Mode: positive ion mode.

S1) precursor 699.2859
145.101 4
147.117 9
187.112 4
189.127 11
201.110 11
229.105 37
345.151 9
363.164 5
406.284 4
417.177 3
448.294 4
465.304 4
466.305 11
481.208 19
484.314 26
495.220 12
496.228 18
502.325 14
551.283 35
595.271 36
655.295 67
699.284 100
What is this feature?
Losses from the precursor: CO2 to 655.295. By mass alone: 147.117 C11H15+, 145.101 C11H13+. No formula scored well. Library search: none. tR 3.3 min.

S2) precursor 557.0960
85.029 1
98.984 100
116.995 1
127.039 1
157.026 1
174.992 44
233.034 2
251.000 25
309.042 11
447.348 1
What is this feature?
Candidate ion formulas, none certain: C21H28NaO12P2+ (score 0.17, explains 97%). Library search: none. tR 3.3 min.

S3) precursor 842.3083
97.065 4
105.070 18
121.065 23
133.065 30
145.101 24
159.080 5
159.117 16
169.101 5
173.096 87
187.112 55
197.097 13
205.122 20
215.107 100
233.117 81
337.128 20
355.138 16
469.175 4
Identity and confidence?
Best ion formula, uncertain: C38H52NO20+. Estimated probability 0.51. tR 3.3 min.
Peak assignments: 105.070 C8H9+ | 121.065 C8H9O+ | 133.065 C9H9O+ | 145.101 C11H13+ | 159.080 C11H11O+ | 159.117 C12H15+ | 169.101 C13H13+ | 173.096 C12H13O+ | 187.112 C13H15O+ | 197.097 C14H13O+ | 205.122 C13H17O2+ | 215.107 C14H15O2+ | 233.117 C14H17O3+ | 337.128 C17H21O7+ | 355.138 C17H23O8+ | 469.175 C15H33O16+

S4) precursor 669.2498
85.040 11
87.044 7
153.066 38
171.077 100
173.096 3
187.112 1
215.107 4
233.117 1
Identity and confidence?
By mass alone: 171.077 C7H11N2O3+, 153.066 C7H9N2O2+, 87.044 C4H7O2+, 85.040 C3H5N2O+. Candidate ion formulas, none certain: C30H41N2O15+ (score 0.17, explains 100%). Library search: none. tR 3.3 min.

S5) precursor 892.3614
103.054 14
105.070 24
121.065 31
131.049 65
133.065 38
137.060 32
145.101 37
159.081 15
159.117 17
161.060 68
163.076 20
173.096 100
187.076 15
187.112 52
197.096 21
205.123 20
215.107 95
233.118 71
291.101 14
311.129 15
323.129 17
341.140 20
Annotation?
Best ion formula, uncertain: C43H58NO19+. Estimated probability 0.81. tR 3.3 min.
Peak assignments: 103.054 C8H7+ | 105.070 C8H9+ | 121.065 C8H9O+ | 131.049 C9H7O+ | 133.065 C9H9O+ | 137.060 C8H9O2+ | 145.101 C11H13+ | 159.081 C11H11O+ | 159.117 C12H15+ | 161.060 C10H9O2+ | 163.076 C10H11O2+ | 173.096 C12H13O+ | 187.076 C12H11O2+ | 187.112 C13H15O+ | 197.096 C14H13O+ | 205.123 C13H17O2+ | 215.107 C14H15O2+ | 233.118 C14H17O3+ | 291.101 C19H15O3+ | 311.129 C19H19O4+ | 323.129 C20H19O4+ | 341.140 C20H21O5+

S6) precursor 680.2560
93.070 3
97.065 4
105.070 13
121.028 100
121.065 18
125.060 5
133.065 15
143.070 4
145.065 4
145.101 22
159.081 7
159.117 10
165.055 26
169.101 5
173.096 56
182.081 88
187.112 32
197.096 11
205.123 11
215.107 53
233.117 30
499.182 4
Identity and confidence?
Candidate ion formulas, none certain: C32H42NO15+ (score 0.75, explains 100%). Top candidate: [M+NH4]+ of C32H38O15. Assuming C32H42NO15+: fragments: 233.117 C14H17O3+, 215.107 C14H15O2+, 205.123 C13H17O2+, 197.096 C14H13O+, 187.112 C13H15O+, 182.081 C9H12NO3+, 173.096 C12H13O+, 169.101 C13H13+, 165.055 C9H9O3+, 159.117 C12H15+, 159.081 C11H11O+, 145.101 C11H13+, 143.070 C7H11O3+, 133.065 C9H9O+, 125.060 C7H9O2+, 121.065 C8H9O+, 121.028 C7H5O2+, 105.070 C8H9+. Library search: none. tR 3.2 min.

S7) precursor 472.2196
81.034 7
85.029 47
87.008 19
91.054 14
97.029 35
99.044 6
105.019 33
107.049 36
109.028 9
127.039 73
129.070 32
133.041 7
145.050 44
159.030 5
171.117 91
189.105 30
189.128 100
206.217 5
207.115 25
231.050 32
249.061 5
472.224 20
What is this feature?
Best ion formula, uncertain: C22H34NO10+. Estimated probability 0.68. tR 3.2 min.
Peak assignments: 81.034 C5H5O+ | 85.029 C4H5O2+ | 87.008 C3H3O3+ | 91.054 C7H7+ | 97.029 C5H5O2+ | 99.044 C5H7O2+ | 105.019 C3H5O4+ | 107.049 C7H7O+ | 109.028 C6H5O2+ | 127.039 C6H7O3+ | 129.070 C10H9+ | 145.050 C6H9O4+ | 159.030 C6H7O5+ | 171.117 C13H15+ | 189.128 C13H17O+ | 231.050 C9H11O7+ | 249.061 C9H13O8+

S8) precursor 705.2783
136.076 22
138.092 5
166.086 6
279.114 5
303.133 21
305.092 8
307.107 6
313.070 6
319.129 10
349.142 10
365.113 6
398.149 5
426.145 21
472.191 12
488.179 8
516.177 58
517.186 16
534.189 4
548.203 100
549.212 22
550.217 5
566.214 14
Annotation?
By mass alone: 138.092 C8H12NO+, 136.076 C8H10NO+. Commonly read as 136.076 (tyrosine immonium), though other structures fit. No formula scored well. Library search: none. tR 3.2 min.

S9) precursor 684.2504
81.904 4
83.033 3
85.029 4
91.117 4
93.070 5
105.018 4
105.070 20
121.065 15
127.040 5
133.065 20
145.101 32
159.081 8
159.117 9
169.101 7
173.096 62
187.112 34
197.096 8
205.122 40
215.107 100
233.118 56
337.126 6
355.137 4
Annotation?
Best ion formula, uncertain: C31H42NO16+. Estimated probability 0.66. tR 3.3 min.
Peak assignments: 85.029 C4H5O2+ | 93.070 C7H9+ | 105.070 C8H9+ | 121.065 C8H9O+ | 127.040 C6H7O3+ | 133.065 C9H9O+ | 145.101 C11H13+ | 159.081 C11H11O+ | 159.117 C12H15+ | 169.101 C13H13+ | 173.096 C12H13O+ | 187.112 C13H15O+ | 197.096 C14H13O+ | 205.122 C13H17O2+ | 215.107 C14H15O2+ | 233.118 C14H17O3+

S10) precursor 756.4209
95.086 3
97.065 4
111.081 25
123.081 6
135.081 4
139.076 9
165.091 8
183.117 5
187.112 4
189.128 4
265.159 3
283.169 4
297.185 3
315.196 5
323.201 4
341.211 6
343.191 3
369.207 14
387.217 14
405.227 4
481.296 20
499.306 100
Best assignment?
Likely formula C38H58O14 ([M+NH4]+, ion C38H62NO14+). Estimated probability 0.72. tR 3.2 min.
Structure candidates for C38H58O14 [M+NH4]+, most likely first: CC(=O)OC(C)(C)C=CC(=O)C(C)(O)C1C(O)CC2(C)C3C(O)C=C4C(CC(OC5OC(CO)C(O)C(O)C5O)C(O)C4(C)C)C3(C)C(=O)CC12C (in silico), p=0.10 | not listed, p=0.90
Peak assignments: 97.065 C6H9O+ | 111.081 C7H11O+ | 123.081 C8H11O+ | 139.076 C8H11O2+ | 165.091 C10H13O2+ | 183.117 C14H15+ | 283.169 C19H23O2+ | 315.196 C20H27O3+ | 323.201 C22H27O2+ | 341.211 C22H29O3+ | 369.207 C23H29O4+ | 387.217 C23H31O5+ | 499.306 C30H43O6+

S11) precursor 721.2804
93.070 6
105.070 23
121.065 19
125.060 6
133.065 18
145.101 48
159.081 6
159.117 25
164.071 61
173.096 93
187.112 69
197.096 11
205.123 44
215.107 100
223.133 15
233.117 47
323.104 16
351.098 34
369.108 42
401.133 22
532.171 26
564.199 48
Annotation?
By mass alone: 159.117 C12H15+, 145.101 C11H13+, 125.060 C7H9O2+, 121.065 C8H9O+, 105.070 C8H9+, 93.070 C7H9+. No formula scored well. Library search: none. tR 3.3 min.

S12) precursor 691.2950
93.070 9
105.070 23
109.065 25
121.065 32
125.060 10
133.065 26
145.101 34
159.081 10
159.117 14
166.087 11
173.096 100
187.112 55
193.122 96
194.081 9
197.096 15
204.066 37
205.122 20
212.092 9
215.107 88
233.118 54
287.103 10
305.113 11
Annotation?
By mass alone: 166.087 C9H12NO2+, 159.117 C12H15+, 145.101 C11H13+, 125.060 C7H9O2+, 121.065 C8H9O+, 109.065 C7H9O+, 105.070 C8H9+, 93.070 C7H9+. Candidate ion formulas, none certain: C30H47N2O16+ (score 0.16, explains 100%). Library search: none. tR 3.3 min.

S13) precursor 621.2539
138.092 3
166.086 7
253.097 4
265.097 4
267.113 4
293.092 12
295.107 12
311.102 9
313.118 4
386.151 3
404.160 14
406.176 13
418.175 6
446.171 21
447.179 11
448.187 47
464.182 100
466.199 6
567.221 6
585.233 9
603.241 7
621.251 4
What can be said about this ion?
No formula scored well. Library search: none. tR 3.2 min.

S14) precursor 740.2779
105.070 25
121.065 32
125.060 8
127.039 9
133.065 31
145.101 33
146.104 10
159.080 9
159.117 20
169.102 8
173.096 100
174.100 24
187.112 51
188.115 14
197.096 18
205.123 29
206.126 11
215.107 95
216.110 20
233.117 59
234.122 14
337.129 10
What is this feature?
By mass alone: 169.102 C13H13+, 159.117 C12H15+, 145.101 C11H13+, 127.039 C6H7O3+, 125.060 C7H9O2+, 121.065 C8H9O+, 105.070 C8H9+. Candidate ion formulas, none certain: C38H43N3NaO11+ (score 0.19, explains 96%). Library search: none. tR 3.3 min.

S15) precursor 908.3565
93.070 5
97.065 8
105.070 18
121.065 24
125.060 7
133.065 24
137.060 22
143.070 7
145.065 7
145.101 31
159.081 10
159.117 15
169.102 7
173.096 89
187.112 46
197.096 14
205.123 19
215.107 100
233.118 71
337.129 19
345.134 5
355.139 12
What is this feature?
By mass alone: 169.102 C13H13+, 159.117 C12H15+, 145.101 C11H13+, 143.070 C7H11O3+, 125.060 C7H9O2+, 121.065 C8H9O+, 105.070 C8H9+, 97.065 C6H9O+. No formula scored well. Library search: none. tR 3.2 min.

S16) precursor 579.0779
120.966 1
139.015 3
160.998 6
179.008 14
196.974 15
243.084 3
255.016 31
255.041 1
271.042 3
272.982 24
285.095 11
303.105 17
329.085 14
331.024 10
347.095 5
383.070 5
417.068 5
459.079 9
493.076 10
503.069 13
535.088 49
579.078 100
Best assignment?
Losses from the precursor: CO2 to 535.088, C3H2O3 to 493.076. No formula scored well. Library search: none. tR 3.3 min.

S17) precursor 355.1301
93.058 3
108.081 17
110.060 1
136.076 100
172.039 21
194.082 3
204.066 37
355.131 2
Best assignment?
By mass alone: 136.076 C8H10NO+, 108.081 C7H10N+. Commonly read as 136.076 (tyrosine immonium), though other structures fit. Candidate ion formulas, none certain: C19H19N2O5+ (score 0.43, explains 100%). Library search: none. tR 3.2 min.

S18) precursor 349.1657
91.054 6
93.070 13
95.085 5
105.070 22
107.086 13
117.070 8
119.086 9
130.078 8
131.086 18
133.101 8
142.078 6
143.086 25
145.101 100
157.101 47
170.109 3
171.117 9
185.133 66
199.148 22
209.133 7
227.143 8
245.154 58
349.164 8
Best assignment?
Best ion formula, uncertain: C19H25O6+. Estimated probability 0.51. tR 3.1 min.
Peak assignments: 91.054 C7H7+ | 93.070 C7H9+ | 95.085 C7H11+ | 105.070 C8H9+ | 107.086 C8H11+ | 117.070 C9H9+ | 119.086 C9H11+ | 131.086 C10H11+ | 133.101 C10H13+ | 143.086 C11H11+ | 145.101 C11H13+ | 157.101 C12H13+ | 171.117 C13H15+ | 185.133 C14H17+ | 199.148 C15H19+ | 209.133 C16H17+ | 227.143 C16H19O+ | 245.154 C16H21O2+ | 349.164 precursor

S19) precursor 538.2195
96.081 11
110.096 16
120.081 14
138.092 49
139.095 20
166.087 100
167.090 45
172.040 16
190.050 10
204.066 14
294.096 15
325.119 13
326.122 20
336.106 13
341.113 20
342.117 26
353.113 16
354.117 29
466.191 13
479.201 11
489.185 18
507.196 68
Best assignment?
Likely formula C28H31N3O8 ([M+H]+, ion C28H32N3O8+). A better scan would help confirm this. Estimated probability 0.77. tR 3.2 min.
Peak assignments: 96.081 C6H10N+ | 110.096 C7H12N+ | 120.081 C8H10N+ | 138.092 C8H12NO+ | 166.087 C9H12NO2+ | 172.040 C10H6NO2+ | 190.050 C10H8NO3+ | 204.066 C11H10NO3+ | 294.096 C14H16NO6+ | 325.119 C18H17N2O4+ | 341.113 C18H17N2O5+ | 342.117 C15H20NO8+ | 353.113 C19H17N2O5+

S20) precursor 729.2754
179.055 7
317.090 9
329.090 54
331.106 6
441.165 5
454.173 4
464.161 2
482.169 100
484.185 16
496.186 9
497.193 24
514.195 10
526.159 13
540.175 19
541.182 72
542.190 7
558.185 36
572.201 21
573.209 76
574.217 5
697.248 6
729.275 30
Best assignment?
Likely formula C36H42N4O11 ([M+Na]+, ion C36H42N4NaO11+). Another ion of the same compound would help confirm this. Estimated probability 0.71. tR 3.2 min.
Peak assignments: 179.055 C6H11O6+ | 317.090 C17H14N2NaO3+ | 329.090 C18H14N2NaO3+ | 331.106 C18H16N2NaO3+ | 482.169 C26H25N3NaO5+ | 514.195 C27H29N3NaO6+ | 542.190 C28H29N3NaO7+ | 697.248 C35H38N4NaO10+ loss of CH4O | 729.275 precursor

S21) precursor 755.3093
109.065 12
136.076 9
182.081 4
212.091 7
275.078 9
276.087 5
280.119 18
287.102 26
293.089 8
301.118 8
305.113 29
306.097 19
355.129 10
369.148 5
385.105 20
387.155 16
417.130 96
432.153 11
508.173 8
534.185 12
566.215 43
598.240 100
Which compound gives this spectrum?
By mass alone: 136.076 C8H10NO+, 109.065 C7H9O+. No formula scored well. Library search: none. tR 3.3 min.

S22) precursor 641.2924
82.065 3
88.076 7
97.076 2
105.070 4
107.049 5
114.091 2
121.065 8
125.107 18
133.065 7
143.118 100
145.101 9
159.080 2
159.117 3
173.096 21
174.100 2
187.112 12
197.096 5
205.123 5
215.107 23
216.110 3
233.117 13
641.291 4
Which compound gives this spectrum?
By mass alone: 145.101 C11H13+, 143.118 C7H15N2O+, 125.107 C7H13N2+, 121.065 C8H9O+, 88.076 C4H10NO+. Candidate ion formulas, none certain: C30H45N2O13+ (score 0.41, explains 100%). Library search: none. tR 3.3 min.

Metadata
Source: Cucumis melo
Mass spectrometer: Q Exactive
Treatment: uninoculated control
Material: leaf 6
Study: bacterized plants
